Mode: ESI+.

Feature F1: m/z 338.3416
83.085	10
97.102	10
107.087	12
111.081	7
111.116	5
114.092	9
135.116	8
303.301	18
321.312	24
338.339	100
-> The ion is C22H44NO+. A better scan would help confirm this. tR 8.3 min.

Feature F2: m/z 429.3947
109.101	100	C8H13+
110.104	3
127.112	18	C8H15O+
128.117	3
267.269	7	C18H35O+
393.375	11
394.374	7
411.377	2
427.257	3
427.305	4
-> Ion formula probably C26H53O4+. A better scan would help confirm this. tR 8.3 min.

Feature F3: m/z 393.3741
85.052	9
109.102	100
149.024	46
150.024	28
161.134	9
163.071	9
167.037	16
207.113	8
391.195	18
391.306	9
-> Ion formula probably C26H49O2+. A better scan would help confirm this. tR 8.3 min.

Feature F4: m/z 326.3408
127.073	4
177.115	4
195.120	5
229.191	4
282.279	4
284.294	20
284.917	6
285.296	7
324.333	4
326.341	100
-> Ion formula probably C21H44NO+. tR 8.4 min.

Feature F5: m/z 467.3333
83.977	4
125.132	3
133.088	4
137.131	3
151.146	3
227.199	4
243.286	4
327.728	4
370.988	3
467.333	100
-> Ion formula probably C27H47O6+. A better scan would help confirm this. tR 8.5 min.

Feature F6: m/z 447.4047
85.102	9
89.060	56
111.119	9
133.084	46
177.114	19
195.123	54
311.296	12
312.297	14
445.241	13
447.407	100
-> Ion formula probably C26H55O5+. A better scan would help confirm this. tR 8.5 min.

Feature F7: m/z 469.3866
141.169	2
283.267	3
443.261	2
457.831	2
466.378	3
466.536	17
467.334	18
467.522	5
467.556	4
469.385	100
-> Ion formula probably C26H54NaO5+. Another ion of the same compound would help confirm this. tR 8.5 min.

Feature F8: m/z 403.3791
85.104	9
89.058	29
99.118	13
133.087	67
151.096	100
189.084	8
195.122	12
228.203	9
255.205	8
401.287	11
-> The ion is C24H51O4+. A better scan would help confirm this. tR 8.5 min.

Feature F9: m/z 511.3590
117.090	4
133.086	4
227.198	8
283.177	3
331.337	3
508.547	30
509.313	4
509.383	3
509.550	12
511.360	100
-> Ion formula probably C27H52NaO7+. Another ion of the same compound would help confirm this. tR 8.5 min.

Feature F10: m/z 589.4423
86.060	18
89.061	15
115.113	24
117.092	50	C6H13O2+
175.132	23	C9H19O3+
227.201	100	C14H27O2+
228.203	22
233.174	24	C12H25O4+
291.216	21	C15H31O5+
587.407	28
-> Ion formula probably C36H61O6+. A better scan would help confirm this. tR 8.5 min.

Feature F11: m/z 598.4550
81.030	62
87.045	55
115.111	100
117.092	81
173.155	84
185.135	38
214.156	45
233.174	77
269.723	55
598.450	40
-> Ion formula probably C30H64NO10+. A better scan would help confirm this. tR 8.6 min.

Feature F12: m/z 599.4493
81.032	15	C3H6NaO+
87.043	11	C4H7O2+
115.111	13	C7H15O+
117.091	20	C6H13O2+
173.153	24	C10H21O2+
214.154	6
231.195	12	C13H27O3+
272.199	8
597.427	6
599.447	100	C32H64NaO8+ (precursor)
-> Ion formula probably C32H64NaO8+. A better scan would help confirm this. tR 8.6 min.

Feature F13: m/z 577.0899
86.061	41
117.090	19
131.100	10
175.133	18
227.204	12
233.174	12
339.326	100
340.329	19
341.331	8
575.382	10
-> Fragments with one fitting formula: 86.061 C4H8NO+. tR 8.6 min.

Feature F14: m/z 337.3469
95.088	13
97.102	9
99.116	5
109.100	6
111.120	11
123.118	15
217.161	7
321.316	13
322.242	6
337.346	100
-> The ion is C23H45O+. A better scan would help confirm this. tR 8.6 min.

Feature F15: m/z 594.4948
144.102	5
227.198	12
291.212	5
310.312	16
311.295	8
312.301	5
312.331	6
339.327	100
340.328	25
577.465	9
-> Ion formula probably C32H68NO8+. Another ion of the same compound would help confirm this. Much of the strong signal is not assigned to this ion. tR 8.6 min.

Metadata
Sample origin: Homo sapiens
MS platform: maXis
Study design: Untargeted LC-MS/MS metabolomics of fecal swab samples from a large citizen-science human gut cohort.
Material: feces
Extract: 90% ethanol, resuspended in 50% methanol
Clinical group: unhealthy (not otherwise specified)
Project: AmericanGut3K dataset
